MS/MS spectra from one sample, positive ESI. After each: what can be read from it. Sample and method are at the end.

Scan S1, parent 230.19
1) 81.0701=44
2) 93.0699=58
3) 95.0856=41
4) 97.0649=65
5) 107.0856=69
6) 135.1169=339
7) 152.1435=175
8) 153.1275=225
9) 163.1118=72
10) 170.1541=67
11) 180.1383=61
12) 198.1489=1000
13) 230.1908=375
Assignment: By mass alone: 152.1435 C10H18N+, 135.1169 C10H15+, 107.0856 C8H11+, 93.0699 C7H9+. Formula: undetermined. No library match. Retention time: 7.4 min.

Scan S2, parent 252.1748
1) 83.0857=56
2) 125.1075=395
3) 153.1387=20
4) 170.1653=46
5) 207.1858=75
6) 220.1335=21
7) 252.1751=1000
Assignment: Formula: undetermined. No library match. Retention time: 7.5 min.

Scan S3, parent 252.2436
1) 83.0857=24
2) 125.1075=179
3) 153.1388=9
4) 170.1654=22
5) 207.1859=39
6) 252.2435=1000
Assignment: By mass alone: 170.1654 C9H20N3+, 125.1075 C7H13N2+, 83.0857 C6H11+. Formula: undetermined. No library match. Retention time: 7.5 min.

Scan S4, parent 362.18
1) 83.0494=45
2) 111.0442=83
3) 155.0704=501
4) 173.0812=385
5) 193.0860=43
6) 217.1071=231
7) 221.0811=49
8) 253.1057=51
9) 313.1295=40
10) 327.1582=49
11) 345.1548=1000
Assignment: By mass alone: 155.0704 C8H11O3+, 111.0442 C6H7O2+. Formula: undetermined. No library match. Retention time: 7.5 min.

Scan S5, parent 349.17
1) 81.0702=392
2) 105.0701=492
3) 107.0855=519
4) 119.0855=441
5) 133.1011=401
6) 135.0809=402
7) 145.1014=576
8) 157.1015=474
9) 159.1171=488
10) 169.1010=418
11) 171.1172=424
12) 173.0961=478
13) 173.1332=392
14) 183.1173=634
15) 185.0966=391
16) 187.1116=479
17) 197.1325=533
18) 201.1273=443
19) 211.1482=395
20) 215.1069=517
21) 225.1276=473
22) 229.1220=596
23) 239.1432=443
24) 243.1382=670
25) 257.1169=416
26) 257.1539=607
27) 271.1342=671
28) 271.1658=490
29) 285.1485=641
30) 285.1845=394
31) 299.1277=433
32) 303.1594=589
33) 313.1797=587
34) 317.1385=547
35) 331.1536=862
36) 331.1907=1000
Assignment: Likely calcium adduct ion: CaC15H32NO3Cl+. Retention time: 7.6 min.

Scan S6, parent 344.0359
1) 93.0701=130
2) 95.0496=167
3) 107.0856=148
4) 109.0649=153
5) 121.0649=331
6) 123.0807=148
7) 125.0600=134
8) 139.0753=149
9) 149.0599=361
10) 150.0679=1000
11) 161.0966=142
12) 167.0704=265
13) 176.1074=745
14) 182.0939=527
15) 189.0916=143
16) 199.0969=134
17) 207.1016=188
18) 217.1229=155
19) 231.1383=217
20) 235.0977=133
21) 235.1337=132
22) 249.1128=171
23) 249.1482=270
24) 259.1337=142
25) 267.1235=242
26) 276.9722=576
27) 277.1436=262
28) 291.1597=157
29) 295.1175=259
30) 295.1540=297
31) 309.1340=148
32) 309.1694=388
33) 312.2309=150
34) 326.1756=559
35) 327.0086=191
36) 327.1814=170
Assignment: By mass alone: 125.0600 C7H9O2+, 123.0807 C8H11O+, 121.0649 C8H9O+, 109.0649 C7H9O+, 107.0856 C8H11+, 95.0496 C6H7O+, 93.0701 C7H9+. Formula: undetermined. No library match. Retention time: 7.6 min.

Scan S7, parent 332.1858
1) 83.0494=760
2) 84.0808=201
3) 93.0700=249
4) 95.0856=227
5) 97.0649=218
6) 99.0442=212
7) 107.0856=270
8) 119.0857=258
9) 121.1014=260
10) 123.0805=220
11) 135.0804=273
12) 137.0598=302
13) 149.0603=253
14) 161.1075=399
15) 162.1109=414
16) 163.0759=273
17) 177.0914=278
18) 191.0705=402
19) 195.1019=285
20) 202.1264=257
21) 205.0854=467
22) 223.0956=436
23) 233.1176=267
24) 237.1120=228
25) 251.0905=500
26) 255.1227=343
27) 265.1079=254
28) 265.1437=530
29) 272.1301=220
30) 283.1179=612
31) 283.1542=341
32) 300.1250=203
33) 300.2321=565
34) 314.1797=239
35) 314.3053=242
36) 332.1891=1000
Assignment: By mass alone: 161.1075 C10H13N2+, 123.0805 C8H11O+, 121.1014 C9H13+, 119.0857 C9H11+, 107.0856 C8H11+, 99.0442 C5H7O2+, 97.0649 C6H9O+, 95.0856 C7H11+, 93.0700 C7H9+, 84.0808 C5H10N+, 83.0494 C5H7O+. Commonly read as 84.0808 (lysine or pipecolate immonium), though other structures fit. Formula: undetermined. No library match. Retention time: 7.6 min.

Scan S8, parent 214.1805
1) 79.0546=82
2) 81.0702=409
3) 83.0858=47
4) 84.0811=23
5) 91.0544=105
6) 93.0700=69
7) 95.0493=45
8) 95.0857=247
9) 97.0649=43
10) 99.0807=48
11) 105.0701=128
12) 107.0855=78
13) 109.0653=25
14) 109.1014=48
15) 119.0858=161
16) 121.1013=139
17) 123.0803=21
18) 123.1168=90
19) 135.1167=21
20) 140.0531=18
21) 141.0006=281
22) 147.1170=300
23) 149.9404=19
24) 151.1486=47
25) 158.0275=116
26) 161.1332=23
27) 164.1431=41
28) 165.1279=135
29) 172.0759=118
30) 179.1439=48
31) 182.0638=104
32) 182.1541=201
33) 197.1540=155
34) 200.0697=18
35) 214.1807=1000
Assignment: By mass alone: 151.1486 C11H19+, 123.1168 C9H15+, 109.1014 C8H13+, 99.0807 C6H11O+, 97.0649 C6H9O+, 95.0857 C7H11+, 84.0811 C5H10N+, 83.0858 C6H11+, 81.0702 C6H9+. Formula: undetermined. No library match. Retention time: 7.7 min.

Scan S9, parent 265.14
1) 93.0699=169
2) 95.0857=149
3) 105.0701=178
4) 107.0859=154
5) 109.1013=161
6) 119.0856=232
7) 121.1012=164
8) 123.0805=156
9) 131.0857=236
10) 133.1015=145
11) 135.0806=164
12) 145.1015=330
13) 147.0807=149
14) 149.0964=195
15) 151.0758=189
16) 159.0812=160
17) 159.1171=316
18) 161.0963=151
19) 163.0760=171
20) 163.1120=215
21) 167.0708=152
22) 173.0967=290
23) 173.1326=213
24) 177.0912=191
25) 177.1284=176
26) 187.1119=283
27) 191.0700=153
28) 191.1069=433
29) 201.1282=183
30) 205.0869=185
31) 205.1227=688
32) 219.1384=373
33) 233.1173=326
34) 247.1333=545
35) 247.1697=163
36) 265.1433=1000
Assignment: By mass alone: 123.0805 C8H11O+, 121.1012 C9H13+, 109.1013 C8H13+, 107.0859 C8H11+, 95.0857 C7H11+, 93.0699 C7H9+. Formula: undetermined. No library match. Retention time: 7.7 min.

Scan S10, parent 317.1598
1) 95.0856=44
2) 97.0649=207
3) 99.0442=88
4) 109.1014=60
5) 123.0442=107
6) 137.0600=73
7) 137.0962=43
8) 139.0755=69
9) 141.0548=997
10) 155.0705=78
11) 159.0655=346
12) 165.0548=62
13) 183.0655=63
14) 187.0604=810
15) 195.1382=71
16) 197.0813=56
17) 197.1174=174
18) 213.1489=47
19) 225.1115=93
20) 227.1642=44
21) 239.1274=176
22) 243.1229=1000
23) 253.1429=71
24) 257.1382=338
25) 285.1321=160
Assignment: By mass alone: 159.0655 C7H11O4+, 155.0705 C8H11O3+, 141.0548 C7H9O3+, 123.0442 C7H7O2+, 109.1014 C8H13+, 99.0442 C5H7O2+, 97.0649 C6H9O+. Formula: undetermined. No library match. Retention time: 7.7 min.

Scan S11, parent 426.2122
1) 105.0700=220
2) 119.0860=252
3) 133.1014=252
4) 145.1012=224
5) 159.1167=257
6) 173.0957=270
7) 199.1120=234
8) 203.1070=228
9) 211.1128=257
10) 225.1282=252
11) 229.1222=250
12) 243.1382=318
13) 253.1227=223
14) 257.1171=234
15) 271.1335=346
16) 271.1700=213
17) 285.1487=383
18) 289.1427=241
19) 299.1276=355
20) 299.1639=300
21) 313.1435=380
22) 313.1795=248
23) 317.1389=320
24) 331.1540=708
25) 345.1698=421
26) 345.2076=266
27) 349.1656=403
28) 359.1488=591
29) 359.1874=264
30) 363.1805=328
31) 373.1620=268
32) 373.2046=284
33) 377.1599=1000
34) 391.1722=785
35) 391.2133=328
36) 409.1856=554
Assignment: By mass alone: 159.1167 C12H15+, 145.1012 C11H13+, 133.1014 C10H13+, 119.0860 C9H11+, 105.0700 C8H9+. Formula: undetermined. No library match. Retention time: 7.7 min.

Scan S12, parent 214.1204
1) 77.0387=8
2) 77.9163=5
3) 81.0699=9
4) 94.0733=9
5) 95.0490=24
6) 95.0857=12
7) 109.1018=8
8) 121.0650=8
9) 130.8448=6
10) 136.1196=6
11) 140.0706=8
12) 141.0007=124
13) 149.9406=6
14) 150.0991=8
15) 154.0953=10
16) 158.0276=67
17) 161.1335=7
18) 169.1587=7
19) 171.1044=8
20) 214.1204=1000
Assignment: By mass alone: 140.0706 C7H10NO2+, 121.0650 C8H9O+, 109.1018 C8H13+, 95.0857 C7H11+, 81.0699 C6H9+, 77.0387 C6H5+. Formula: undetermined. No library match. Retention time: 7.8 min.

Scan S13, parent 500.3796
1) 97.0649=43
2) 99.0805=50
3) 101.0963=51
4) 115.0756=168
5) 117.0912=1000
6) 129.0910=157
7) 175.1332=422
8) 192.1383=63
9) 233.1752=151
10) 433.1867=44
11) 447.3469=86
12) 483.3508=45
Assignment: By mass alone: 129.0910 C7H13O2+, 117.0912 C6H13O2+, 115.0756 C6H11O2+, 101.0963 C6H13O+. Formula: undetermined. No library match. Retention time: 7.8 min.

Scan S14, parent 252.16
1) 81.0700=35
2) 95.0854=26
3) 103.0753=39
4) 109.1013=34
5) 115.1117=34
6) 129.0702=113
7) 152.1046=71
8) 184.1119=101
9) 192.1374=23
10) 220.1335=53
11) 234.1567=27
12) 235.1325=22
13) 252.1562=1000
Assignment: By mass alone: 115.1117 C7H15O+, 109.1013 C8H13+, 103.0753 C5H11O2+, 95.0854 C7H11+, 81.0700 C6H9+. Formula: undetermined. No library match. Retention time: 7.8 min.

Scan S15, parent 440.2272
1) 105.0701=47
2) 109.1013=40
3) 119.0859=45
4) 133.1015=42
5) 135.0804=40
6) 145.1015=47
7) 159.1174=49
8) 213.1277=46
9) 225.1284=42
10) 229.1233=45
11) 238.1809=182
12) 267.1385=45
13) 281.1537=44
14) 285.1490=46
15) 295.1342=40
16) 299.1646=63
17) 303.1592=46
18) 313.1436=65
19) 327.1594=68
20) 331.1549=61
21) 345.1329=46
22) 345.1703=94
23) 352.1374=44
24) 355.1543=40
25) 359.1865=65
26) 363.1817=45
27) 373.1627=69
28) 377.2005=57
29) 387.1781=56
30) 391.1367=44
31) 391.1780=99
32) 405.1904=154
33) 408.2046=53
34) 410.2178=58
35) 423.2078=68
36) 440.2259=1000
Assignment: Likely calcium adduct ion: CaC17H37N4O5Na+. Retention time: 7.9 min.

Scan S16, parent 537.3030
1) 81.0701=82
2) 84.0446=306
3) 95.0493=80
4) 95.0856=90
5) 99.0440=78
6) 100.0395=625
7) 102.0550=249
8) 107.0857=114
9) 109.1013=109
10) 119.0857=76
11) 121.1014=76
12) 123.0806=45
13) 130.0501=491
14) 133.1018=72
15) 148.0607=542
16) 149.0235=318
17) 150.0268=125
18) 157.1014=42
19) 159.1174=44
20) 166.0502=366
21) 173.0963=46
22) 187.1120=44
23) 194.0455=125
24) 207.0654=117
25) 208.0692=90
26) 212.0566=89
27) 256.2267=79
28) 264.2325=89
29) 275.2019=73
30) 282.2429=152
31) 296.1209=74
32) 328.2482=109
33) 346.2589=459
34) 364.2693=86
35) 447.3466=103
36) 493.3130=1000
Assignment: By mass alone: 133.1018 C10H13+, 130.0501 C5H8NO3+, 121.1014 C9H13+, 119.0857 C9H11+, 109.1013 C8H13+, 107.0857 C8H11+, 102.0550 C4H8NO2+, 100.0395 C4H6NO2+, 99.0440 C5H7O2+, 95.0856 C7H11+, 95.0493 C6H7O+, 84.0446 C4H6NO+, 81.0701 C6H9+. Commonly read as 84.0446 (glutamate or glutamine fragment), though other structures fit. Formula: undetermined. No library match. Retention time: 8.0 min.

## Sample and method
Source given for the study: environmental samples
Mass spectrometer: Q Exactive
Run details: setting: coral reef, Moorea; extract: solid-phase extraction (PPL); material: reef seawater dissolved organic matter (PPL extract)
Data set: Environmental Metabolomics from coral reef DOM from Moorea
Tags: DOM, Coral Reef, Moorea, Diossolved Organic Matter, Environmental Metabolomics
